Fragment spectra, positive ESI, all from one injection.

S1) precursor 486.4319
93.070 -- 4;
184.206 -- 100 C12H26N+;
202.217 -- 16 C12H28NO+;
486.430 -- 25 C32H56NO2+ precursor
Ion formula probably C32H56NO2+. Retention time: 18.7 min.

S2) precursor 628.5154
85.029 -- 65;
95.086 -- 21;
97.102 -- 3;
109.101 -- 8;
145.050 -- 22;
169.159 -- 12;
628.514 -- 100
Fragments with one fitting formula: 109.101 C8H13+, 95.086 C7H11+, 85.029 C4H5O2+. Formula: undetermined. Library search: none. Retention time: 19.8 min.

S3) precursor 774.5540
104.107 -- 100 C5H14NO+;
132.102 -- 35 C6H14NO2+;
178.107 -- 4;
774.553 -- 76 C45H76NO9+ precursor
Ion formula probably C45H76NO9+. Retention time: 21.7 min.

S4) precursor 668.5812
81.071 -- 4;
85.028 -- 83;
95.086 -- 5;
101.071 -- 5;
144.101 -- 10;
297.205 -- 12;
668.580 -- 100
Ranked ion formulas (unconfirmed): C40H78NO6+ (score 0.82, explains 90%). Assuming C40H78NO6+: fragments: 297.205 C17H29O4+, 95.086 C7H11+, 85.028 C4H5O2+, 81.071 C6H9+. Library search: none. Retention time: 23.5 min.

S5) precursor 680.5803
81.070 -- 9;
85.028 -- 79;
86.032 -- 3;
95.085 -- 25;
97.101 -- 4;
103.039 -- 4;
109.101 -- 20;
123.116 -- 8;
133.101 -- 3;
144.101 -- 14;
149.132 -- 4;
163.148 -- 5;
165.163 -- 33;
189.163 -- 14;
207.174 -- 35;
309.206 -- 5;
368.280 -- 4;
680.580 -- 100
Fragments with one fitting formula: 109.101 C8H13+, 103.039 C4H7O3+, 97.101 C7H13+, 95.085 C7H11+, 85.028 C4H5O2+, 81.070 C6H9+. Ranked ion formulas (unconfirmed): C41H78NO6+ (score 0.45, explains 94%). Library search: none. Retention time: 23.5 min.

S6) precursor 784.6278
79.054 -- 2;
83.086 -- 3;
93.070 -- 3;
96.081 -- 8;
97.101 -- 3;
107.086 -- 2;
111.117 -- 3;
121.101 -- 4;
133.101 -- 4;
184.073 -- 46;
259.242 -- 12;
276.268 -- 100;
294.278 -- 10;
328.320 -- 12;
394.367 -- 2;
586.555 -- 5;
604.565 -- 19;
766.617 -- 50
Losses from the precursor: H2O to 766.617, C6H12O6 to 604.565. Fragments with one fitting formula: 96.081 C6H10N+. Formula: undetermined. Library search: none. Retention time: 23.6 min.

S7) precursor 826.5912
104.107 -- 9 C5H14NO+;
184.073 -- 100 C5H15NO4P+;
824.576 -- 3;
826.593 -- 10 C46H85NO9P+ precursor
C46H85NO9P+; most likely C46H84NO9P as [M+H]+. No structure assigned. Likely class: Glycerophospholipids. A better scan would help confirm this. Retention time: 23.7 min.

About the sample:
Organism: Orbicella faveolata
Acquired on: impact II
Preparation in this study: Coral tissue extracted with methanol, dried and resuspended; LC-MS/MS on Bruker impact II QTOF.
Sample: time: Summer; health: healthy (SCTLD absent); setting: Sand; material: coral tissue extract
Title: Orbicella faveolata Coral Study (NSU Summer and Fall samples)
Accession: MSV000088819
